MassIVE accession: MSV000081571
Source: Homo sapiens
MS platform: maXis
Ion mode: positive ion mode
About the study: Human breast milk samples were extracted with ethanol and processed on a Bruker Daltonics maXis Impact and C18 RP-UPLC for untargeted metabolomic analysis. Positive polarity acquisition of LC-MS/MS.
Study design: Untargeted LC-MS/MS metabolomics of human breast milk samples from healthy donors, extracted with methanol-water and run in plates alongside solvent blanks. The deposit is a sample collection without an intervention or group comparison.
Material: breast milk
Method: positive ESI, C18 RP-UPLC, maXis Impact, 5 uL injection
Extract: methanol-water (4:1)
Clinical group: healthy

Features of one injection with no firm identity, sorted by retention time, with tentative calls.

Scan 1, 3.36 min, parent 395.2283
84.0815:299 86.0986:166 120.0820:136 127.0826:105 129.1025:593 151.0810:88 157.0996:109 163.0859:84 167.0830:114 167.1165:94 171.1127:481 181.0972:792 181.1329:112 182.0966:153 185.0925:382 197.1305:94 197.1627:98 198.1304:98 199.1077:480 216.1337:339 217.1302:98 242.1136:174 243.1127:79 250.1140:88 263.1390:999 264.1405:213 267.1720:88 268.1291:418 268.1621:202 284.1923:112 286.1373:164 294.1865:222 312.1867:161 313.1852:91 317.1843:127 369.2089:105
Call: Tentative composition C19H31N4O5+.
Fragment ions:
- 84.0815: C5H10N+
- 129.1025: C6H13N2O+
- 163.0859: C9H11N2O+
- 171.1127: C8H15N2O2+
- 181.0972: C9H13N2O2+
- 181.1329: C10H17N2O+
- 182.0966: C13H12N+
- 185.0925: C8H13N2O3+
- 199.1077: C9H15N2O3+
- 216.1337: C9H18N3O3+
- 217.1302: C8H17N4O3+
- 242.1136: C10H16N3O4+
- 263.1390: C14H19N2O3+
- 268.1291: C12H18N3O4+
- 313.1852: C14H25N4O4+ loss of C5H6O
- 317.1843: C18H25N2O3+ loss of CH6N2O2

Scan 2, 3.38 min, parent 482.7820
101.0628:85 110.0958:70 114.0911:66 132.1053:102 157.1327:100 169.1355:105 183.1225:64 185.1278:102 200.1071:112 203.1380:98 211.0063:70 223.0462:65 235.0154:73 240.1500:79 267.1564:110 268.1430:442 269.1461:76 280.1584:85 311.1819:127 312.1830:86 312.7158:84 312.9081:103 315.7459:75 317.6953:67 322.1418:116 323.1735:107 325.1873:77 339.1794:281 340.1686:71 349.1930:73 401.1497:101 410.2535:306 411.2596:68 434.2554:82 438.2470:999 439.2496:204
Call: Small ions: 110.0958 C7H12N+.

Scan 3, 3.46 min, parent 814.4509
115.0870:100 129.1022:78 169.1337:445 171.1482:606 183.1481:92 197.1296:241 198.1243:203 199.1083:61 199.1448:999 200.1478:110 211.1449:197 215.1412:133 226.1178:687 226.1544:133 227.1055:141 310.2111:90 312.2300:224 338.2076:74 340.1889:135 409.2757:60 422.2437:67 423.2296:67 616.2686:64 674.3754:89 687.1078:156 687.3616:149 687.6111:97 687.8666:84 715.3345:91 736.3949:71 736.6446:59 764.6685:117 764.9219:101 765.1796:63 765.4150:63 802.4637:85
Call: Small ions: 169.1337 C9H17N2O+, 129.1022 C6H13N2O+, 115.0870 C5H11N2O+.
